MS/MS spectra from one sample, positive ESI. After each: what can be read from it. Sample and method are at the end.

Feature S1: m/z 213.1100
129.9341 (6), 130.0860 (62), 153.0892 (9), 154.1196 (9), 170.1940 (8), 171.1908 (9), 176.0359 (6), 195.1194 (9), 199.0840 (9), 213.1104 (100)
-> Precursor loses C2H4O2 to 153.0892. No formula scored well. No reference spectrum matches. Retention time: 14.0 min.

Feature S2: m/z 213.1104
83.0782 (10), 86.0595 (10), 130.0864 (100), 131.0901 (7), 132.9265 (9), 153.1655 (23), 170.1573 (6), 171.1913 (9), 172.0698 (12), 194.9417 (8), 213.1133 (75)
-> No formula scored well. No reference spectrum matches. Retention time: 14.1 min.

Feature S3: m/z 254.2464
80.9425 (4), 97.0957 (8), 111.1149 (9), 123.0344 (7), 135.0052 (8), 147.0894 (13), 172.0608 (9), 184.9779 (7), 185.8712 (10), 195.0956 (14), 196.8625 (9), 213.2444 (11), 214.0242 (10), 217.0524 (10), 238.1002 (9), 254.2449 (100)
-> Best ion formula, uncertain: C16H32NO+. This scan alone may not settle the call. Retention time: 14.1 min.

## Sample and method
Organism or sample type: Mus musculus
MS platform: maXis
Sample metadata: health: autism spectrum disorder model
Study: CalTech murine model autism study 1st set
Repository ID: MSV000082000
